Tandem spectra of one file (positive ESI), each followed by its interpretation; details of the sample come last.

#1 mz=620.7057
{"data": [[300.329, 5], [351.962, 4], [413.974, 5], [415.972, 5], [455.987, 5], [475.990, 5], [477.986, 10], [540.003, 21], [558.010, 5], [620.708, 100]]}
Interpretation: Reads as inorganic or metal-containing ion. It comes off at 630 s.

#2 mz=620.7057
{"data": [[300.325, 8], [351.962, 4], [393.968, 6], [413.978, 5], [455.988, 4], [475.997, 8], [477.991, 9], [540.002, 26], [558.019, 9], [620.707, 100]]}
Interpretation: Reads as inorganic or metal-containing ion. It comes off at 632 s.

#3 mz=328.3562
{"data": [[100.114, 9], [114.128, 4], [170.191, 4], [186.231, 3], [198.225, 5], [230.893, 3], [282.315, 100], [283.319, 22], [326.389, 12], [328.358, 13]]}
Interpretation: Tentative composition C21H46NO+. It comes off at 601 s.
Peak formulas, by exact mass: 328.358 C21H46NO+ (precursor) | 282.315 C19H40N+ loss of C2H6O

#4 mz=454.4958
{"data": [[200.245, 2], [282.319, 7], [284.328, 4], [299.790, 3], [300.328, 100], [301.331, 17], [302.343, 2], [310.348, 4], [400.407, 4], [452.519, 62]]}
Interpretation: Tentative composition C30H64NO+. It comes off at 585 s.
Peak formulas, by exact mass: 300.328 C19H42NO+ | 282.319 C19H40N+

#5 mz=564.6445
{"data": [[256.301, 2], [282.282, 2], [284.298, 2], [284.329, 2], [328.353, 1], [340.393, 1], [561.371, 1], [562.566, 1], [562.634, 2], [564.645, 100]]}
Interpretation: Tentative composition C39H82N+. It comes off at 621 s.

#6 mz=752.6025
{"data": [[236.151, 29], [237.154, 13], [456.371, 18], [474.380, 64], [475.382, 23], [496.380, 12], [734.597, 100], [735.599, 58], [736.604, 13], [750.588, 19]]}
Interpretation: Tentative composition C44H82NO8+. This spectrum alone may not be enough to confirm it. It comes off at 605 s.
Peak formulas, by exact mass: 735.599 C44H81NO7+• | 734.597 C44H80NO7+ loss of H2O | 496.380 C29H52O6+• | 474.380 C26H52NO6+ | 456.371 C26H50NO5+ | 236.151 C10H22NO5+

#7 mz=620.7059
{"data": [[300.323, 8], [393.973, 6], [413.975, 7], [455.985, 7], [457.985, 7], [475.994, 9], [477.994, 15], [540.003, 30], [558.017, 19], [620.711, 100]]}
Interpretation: Reads as inorganic or metal-containing ion. It comes off at 635 s.

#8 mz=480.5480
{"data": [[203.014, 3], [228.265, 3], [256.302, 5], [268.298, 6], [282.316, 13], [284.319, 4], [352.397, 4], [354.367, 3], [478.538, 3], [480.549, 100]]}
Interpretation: Tentative composition C33H70N+. It comes off at 642 s.

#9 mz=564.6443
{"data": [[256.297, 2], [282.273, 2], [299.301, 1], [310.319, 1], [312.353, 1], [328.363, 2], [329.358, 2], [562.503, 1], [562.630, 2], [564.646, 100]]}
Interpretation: Tentative composition C39H82N+. A better scan would help confirm this. It comes off at 619 s.

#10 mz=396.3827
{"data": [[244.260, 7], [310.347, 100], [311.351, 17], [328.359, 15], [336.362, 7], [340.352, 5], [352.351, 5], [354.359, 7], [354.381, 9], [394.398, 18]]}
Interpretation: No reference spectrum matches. Candidate ion formulas, none certain: C25H50NO2+ (36% of fragment height). It comes off at 581 s.

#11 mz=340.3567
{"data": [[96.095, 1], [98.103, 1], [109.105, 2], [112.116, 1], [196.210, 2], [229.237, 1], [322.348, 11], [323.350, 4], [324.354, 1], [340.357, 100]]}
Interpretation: Tentative composition C22H46NO+. It comes off at 562 s.

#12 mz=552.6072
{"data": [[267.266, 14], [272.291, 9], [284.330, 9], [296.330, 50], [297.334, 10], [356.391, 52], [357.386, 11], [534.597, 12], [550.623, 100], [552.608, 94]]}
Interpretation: Tentative composition C37H78NO+. It comes off at 633 s.

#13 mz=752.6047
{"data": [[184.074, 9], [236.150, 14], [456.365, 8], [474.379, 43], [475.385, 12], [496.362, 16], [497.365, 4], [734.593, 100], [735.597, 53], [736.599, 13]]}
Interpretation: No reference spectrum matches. Candidate ion formulas, none certain: C42H83NNaO8+ (73% of fragment height). It comes off at 559 s.

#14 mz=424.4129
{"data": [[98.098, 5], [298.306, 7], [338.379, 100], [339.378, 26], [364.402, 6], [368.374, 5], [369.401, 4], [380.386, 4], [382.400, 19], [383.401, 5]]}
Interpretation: Tentative composition C27H54NO2+. A better scan would help confirm this. It comes off at 621 s.
Peak formulas, by exact mass: 338.379 C23H48N+ loss of C4H6O2 | 98.098 C6H12N+

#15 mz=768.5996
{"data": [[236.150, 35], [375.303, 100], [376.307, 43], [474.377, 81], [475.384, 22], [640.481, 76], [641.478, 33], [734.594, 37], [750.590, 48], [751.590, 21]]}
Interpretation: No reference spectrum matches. No formula scored well. Neutral losses: H2O to 750.590. It comes off at 599 s.

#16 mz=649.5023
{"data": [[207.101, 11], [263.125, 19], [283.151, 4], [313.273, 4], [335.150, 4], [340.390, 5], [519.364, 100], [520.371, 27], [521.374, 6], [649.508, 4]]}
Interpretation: Tentative composition C37H70NaO7+. A better scan would help confirm this. It comes off at 567 s.

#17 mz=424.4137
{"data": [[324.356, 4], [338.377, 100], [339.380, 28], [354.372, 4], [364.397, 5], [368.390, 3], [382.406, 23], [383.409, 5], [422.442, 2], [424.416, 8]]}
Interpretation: Tentative composition C27H54NO2+. A better scan would help confirm this. It comes off at 623 s.

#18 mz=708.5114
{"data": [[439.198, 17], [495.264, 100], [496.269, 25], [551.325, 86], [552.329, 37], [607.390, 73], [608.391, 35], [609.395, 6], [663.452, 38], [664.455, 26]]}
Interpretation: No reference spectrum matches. Candidate ion formulas, none certain: C37H75NO9P+ (91% of fragment height). It comes off at 614 s.

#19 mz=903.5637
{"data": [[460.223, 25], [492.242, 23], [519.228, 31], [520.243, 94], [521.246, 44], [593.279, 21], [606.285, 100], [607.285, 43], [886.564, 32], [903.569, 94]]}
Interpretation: Tentative composition C55H75N4O7+. This spectrum alone may not be enough to confirm it. It comes off at 638 s.
Peak formulas, by exact mass: 903.569 C55H75N4O7+ (precursor) | 886.564 C55H74N4O6+• | 607.285 C37H39N2O6+ | 606.285 C38H40NO6+ | 593.279 C35H37N4O5+ | 520.243 C29H34N3O6+ | 492.242 C29H34NO6+

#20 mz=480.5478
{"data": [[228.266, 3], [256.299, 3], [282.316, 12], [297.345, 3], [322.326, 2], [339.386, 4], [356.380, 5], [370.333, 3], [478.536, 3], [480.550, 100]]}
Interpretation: Tentative composition C33H70N+. A better scan would help confirm this. It comes off at 636 s.

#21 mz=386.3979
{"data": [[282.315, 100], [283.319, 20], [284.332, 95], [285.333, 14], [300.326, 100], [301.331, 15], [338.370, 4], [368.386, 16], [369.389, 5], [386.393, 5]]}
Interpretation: Ion C24H52NO2+, likely [M+H]+ of C24H51NO2; structure open. It comes off at 563 s.
Peak formulas, by exact mass: 300.326 C19H42NO+ loss of C5H10O | 284.332 C19H42N+ | 282.315 C19H40N+

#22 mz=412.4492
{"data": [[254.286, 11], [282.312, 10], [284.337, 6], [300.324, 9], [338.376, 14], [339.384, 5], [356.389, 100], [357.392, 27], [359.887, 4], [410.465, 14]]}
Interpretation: Tentative composition C27H58NO+. A better scan would help confirm this. It comes off at 648 s.
Peak formulas, by exact mass: 356.389 C23H50NO+ loss of C4H8 | 254.286 C17H36N+

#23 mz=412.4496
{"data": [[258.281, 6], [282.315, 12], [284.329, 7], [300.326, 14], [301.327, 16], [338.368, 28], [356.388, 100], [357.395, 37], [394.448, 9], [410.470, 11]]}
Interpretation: Tentative composition C27H58NO+. A better scan would help confirm this. It comes off at 652 s.
Peak formulas, by exact mass: 356.388 C23H50NO+ loss of C4H8 | 300.326 C19H42NO+ | 282.315 C19H40N+ | 258.281 C16H36NO+

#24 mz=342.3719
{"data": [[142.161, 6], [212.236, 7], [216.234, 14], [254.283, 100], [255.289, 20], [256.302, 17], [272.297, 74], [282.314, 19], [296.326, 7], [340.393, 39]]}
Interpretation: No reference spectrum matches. No formula scored well. Small ions: 142.161 C9H20N+. It comes off at 626 s.

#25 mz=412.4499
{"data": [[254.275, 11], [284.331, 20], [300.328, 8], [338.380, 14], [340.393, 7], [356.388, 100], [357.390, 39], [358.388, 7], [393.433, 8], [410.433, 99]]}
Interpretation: Tentative composition C27H58NO+. A better scan would help confirm this. It comes off at 643 s.

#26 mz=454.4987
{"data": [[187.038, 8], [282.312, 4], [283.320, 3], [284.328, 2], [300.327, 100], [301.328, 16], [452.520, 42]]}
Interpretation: Tentative composition C30H64NO+. It comes off at 551 s.
Peak formulas, by exact mass: 300.327 C19H42NO+

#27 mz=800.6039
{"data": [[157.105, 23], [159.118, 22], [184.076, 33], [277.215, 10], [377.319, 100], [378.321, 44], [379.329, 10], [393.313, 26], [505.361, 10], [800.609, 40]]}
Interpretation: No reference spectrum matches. No formula scored well. Small ions: 159.118 C12H15+. It comes off at 558 s.

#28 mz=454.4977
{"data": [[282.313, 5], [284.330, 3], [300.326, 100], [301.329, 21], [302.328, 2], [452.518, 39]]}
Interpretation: Tentative composition C30H64NO+. It comes off at 554 s.
Peak formulas, by exact mass: 300.326 C19H42NO+

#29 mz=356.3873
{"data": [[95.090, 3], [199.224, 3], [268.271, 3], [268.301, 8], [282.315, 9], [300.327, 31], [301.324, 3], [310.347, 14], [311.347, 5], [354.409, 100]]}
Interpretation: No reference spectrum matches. No formula scored well. Neutral losses: C2H6O to 310.347, C4H8 to 300.327. It comes off at 655 s.

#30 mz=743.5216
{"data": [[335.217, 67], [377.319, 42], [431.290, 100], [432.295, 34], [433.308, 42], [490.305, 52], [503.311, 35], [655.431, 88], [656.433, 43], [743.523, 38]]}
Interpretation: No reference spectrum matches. Candidate ion formulas, none certain: C43H71N2O8+ (93% of fragment height). It comes off at 596 s.

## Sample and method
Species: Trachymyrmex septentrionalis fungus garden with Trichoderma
Mass spectrometer: impact
Extract: dichloromethane-methanol 2:1
Material: fungus garden
Project: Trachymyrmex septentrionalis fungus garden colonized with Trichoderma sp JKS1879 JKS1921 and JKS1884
